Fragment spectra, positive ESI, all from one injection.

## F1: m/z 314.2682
57.0704 37 C4H9+
67.0547 43 C5H7+
81.0701 68 C6H9+
83.0857 46 C6H11+
93.0699 21 C7H9+
95.0855 66 C7H11+
107.0855 32 C8H11+
109.1014 47 C8H13+
121.1012 53 C9H13+
125.0965 68 C8H13O+
133.1013 17 C10H13+
219.1741 39 C15H23O+
247.1696 39
251.2012 100 C16H27O2+
265.1785 87
277.2169 19
279.1963 42
297.1839 65
Call: Ion C18H36NO3+, likely [M+NH4]+ of C18H32O3; structure open. Retention 255 s.

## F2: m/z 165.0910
57.0340 17 C3H5O+
61.0288 10 C2H5O2+
69.0338 60 C4H5O+
83.0494 20 C5H7O+
83.0606 22
85.0286 23 C4H5O2+
99.0441 19 C5H7O2+
107.0603 17
111.0441 14 C6H7O2+
119.0857 20 C9H11+
124.0870 100
129.0546 11
137.0599 27 C8H9O2+
137.0962 15 C9H13O+
147.0658 13
147.0804 12 C10H11O+
148.0871 37
165.0908 13 precursor
Call: The ion is C10H13O2+. Retention 257 s.

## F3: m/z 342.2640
69.0703 45 C5H9+
79.0546 18 C6H7+
81.0701 57 C6H9+
83.0859 19 C6H11+
87.0442 33 C4H7O2+
91.0544 16 C7H7+
93.0700 20 C7H9+
95.0856 50 C7H11+
100.1123 36
107.0858 19 C8H11+
109.1014 72 C8H13+
114.1282 17
149.0967 17 C10H13O+
151.1123 36 C10H15O+
219.1751 19
247.1700 48 C16H23O2+
279.1961 76 C17H27O3+
301.2154 100
Call: The ion is C19H36NO4+. Retention 257 s.

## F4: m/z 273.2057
69.0703 53 C5H9+
79.0546 62 C6H7+
81.0699 50 C6H9+
83.0859 50 C6H11+
90.0550 66
93.0699 62 C7H9+
95.0857 100 C7H11+
106.0861 52
109.1015 79 C8H13+
112.9503 50
133.1012 50 C10H13+
135.0808 51 C9H11O+
135.1168 64 C10H15+
147.1164 51 C11H15+
149.1315 72
202.0115 52
230.1390 65
273.2080 77 precursor
Call: Best ion formula, uncertain: C15H29O4+. Retention 258 s.
Structure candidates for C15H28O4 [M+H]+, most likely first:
- Agripilol A, CC1(C)C(O)CCC2(C)C(CO)C(O)(CO)CCC12 0.14
- none of these 0.86

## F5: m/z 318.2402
67.0547 2 C5H7+
69.0702 2 C5H9+
81.0701 6 C6H9+
83.0855 2 C6H11+
93.0700 2 C7H9+
95.0855 5 C7H11+
107.0856 2 C8H11+
109.1014 6 C8H13+
119.0860 2 C9H11+
121.1012 6 C9H13+
123.1169 2 C9H15+
143.0854 2 C11H11+
145.1014 2 C11H13+
171.1169 2 C13H15+
251.2015 2 C16H27O2+
255.1252 2
287.2010 2
318.2406 100 precursor
Call: Best ion formula, uncertain: C18H33NNaO2+. This ion alone may not settle the call. Retention 259 s.

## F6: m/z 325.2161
57.0704 54 C4H9+
67.0546 23 C5H7+
69.0702 26 C5H9+
81.0701 41 C6H9+
93.0700 29 C7H9+
95.0491 26 C6H7O+
95.0856 40 C7H11+
107.0856 21 C8H11+
109.1012 32 C8H13+
119.0857 20 C9H11+
121.1010 22 C9H13+
127.1117 24 C8H15O+
193.1586 39 C13H21O+
223.0756 21
251.0701 23
261.2209 54
289.2160 21
307.2276 100
Call: Best ion formula, uncertain: C22H29O2+. Retention 259 s.

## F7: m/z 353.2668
59.0609 9
67.0547 4 C5H7+
69.0702 8 C5H9+
80.9480 10
81.0701 11 C6H9+
87.0440 3 C4H7O2+
89.0598 3
93.0697 2 C7H9+
95.0855 14 C7H11+
97.1020 3 C7H13+
105.0699 3 C8H9+
107.0856 2 C8H11+
109.1014 3 C8H13+
121.1014 2 C9H13+
123.1167 3 C9H15+
270.2434 5
335.2577 3 C21H35O3+
353.2669 100 precursor
Call: The ion is C21H37O4+. A better scan would help confirm this. Retention 259 s.

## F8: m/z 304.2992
58.0656 17 C3H8N+
91.0543 52 C7H7+
92.0578 2
212.2374 26 C14H30N+
213.2405 2
304.2993 100 precursor
Call: Likely Benzododecinium, CCCCCCCCCCCC[N+](C)(C)Cc1ccccc1 or a close isomer (C21H38N, [M]+). Likely class: Benzene and substituted derivatives. Retention 260 s.
Structure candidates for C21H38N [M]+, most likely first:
- Benzododecinium, CCCCCCCCCCCC[N+](C)(C)Cc1ccccc1 0.70
- none of these 0.30

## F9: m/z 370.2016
57.0706 15 C4H9+
59.0609 22
67.0547 33 C5H7+
74.0967 30
81.0701 69 C6H9+
83.0493 15 C5H7O+
83.0858 21 C6H11+
93.0700 32 C7H9+
95.0855 100 C7H11+
109.1013 18 C8H13+
135.1167 19 C10H15+
172.0186 18
184.1324 15 C10H18NO2+
232.2139 18
251.0706 27
307.2261 23
313.1738 61
335.2583 20
Call: Best ion formula, uncertain: C22H28NO4+. A better scan would help confirm this. Retention 261 s.

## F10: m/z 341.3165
67.0548 18 C5H7+
69.0702 58 C5H9+
81.0700 36 C6H9+
83.0859 22 C6H11+
93.0701 19 C7H9+
95.0856 45 C7H11+
97.1014 14 C7H13+
105.0700 17 C8H9+
107.0857 23 C8H11+
109.1015 25 C8H13+
121.1012 32 C9H13+
135.1171 26 C10H15+
147.1173 15 C11H15+
149.1328 14 C11H17+
153.1274 40 C10H17O+
261.2204 25
279.2318 99
296.2580 100 C18H34NO2+
Call: Best ion formula, uncertain: C20H41N2O2+. A better scan would help confirm this. Retention 262 s.
Structure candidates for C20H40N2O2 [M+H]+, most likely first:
- CC(C)CCC(CC(=O)NCCCN(C)C)C1CCOC(C)(C)C1 0.25
- none of these 0.75

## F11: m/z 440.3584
57.0703 18 C4H9+
71.0858 15 C5H11+
73.0651 3
81.0700 3
83.0856 4
85.1012 18 C6H13+
89.0598 100 C4H9O2+
95.0857 3
109.1012 3
133.0860 52 C6H13O3+
135.1168 2
141.1637 2
177.1128 13 C8H17O4+
229.2162 2
239.1475 2
283.1750 21 C12H27O7+
315.1902 3
423.3352 13
Call: [M+NH4]+ of C22H46O7; a weak lead is CCCCCCCCCCOCCOCCOCCOCCOCCOCCO or something close to it. Likely class: Organooxygen compounds. Retention 263 s.
Structure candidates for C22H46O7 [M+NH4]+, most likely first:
- CCCCCCCCCCOCCOCCOCCOCCOCCOCCO 0.64
- CC(C)CCCCCCCOCCOCCOCCOCCOCCOCCO 0.06
- none of these 0.30

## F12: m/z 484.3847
57.0704 11 C4H9+
59.0609 6
67.0545 4 C5H7+
71.0858 25 C5H11+
81.0702 6 C6H9+
85.1014 31 C6H13+
89.0598 100 C4H9O2+
95.0851 6 C7H11+
99.0438 4 C5H7O2+
121.1016 6 C9H13+
123.1170 4 C9H15+
133.0859 58 C6H13O3+
151.1123 4 C10H15O+
159.1169 5 C12H15+
177.1122 16 C8H17O4+
295.8019 5
327.2008 7 C14H31O8+
394.4641 5
Call: [M+NH4]+ of C24H50O8; a weak lead is CCCCCCCCCCOCCOCCOCCOCCOCCOCCOCCO or something close to it. Likely class: Organooxygen compounds. A better scan would help confirm this. Retention 264 s.
Structure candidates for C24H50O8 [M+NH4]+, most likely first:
- CCCCCCCCCCOCCOCCOCCOCCOCCOCCOCCO 0.62
- none of these 0.38

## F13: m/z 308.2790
57.0704 27 C4H9+
69.0702 7 C5H9+
71.0859 29 C5H11+
81.0701 11 C6H9+
83.0858 9 C6H11+
85.0286 11 C4H5O2+
85.1014 27 C6H13+
89.0598 100
95.0856 13 C7H11+
107.0855 4 C8H11+
115.0391 10
119.0858 7 C9H11+
121.1010 7 C9H13+
133.0858 21
133.1015 7 C10H13+
151.0966 58 C6H15O4+
221.1167 13
291.2557 18
Call: Best ion formula, uncertain: C16H38NO4+. Likely class: Organooxygen compounds. Retention 264 s.
Structure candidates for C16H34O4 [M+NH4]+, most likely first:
- 2-[2-(2-decoxyethoxy)ethoxy]ethanol, CCCCCCCCCCOCCOCCOCCO 0.34
- 2-[2-[2-(8-methylnonoxy)ethoxy]ethoxy]ethanol, CC(C)CCCCCCCOCCOCCOCCO 0.04
- none of these 0.62

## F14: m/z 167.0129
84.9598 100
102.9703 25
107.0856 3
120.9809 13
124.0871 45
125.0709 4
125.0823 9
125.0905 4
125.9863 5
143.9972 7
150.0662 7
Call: Probably not a sample metabolite as such: calcium adduct ion, CaC5H7N2O2+. Retention 265 s.

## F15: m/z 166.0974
57.0339 4
69.0338 12 C4H5O+
83.0494 5 C5H7O+
83.0605 10 C4H7N2+
84.0444 4
84.9598 61
85.0285 5
102.9702 12
107.0604 6 C6H7N2+
111.0439 4
120.9810 6
124.0870 100 C6H10N3+
125.0709 8 C6H9N2O+
125.0822 11
142.9671 5
143.9966 4
148.0867 12 C8H10N3+
166.0974 43 precursor
Call: Ion C8H12N3O+, likely [M+H]+ of C8H11N3O; structure open. Retention 268 s.

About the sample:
Source given for the study: environmental samples
Instrument: Q Exactive
Preparation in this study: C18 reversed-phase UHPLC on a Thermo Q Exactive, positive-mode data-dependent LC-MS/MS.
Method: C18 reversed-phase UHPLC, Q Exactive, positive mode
Title: EMP 500 Metabolomics
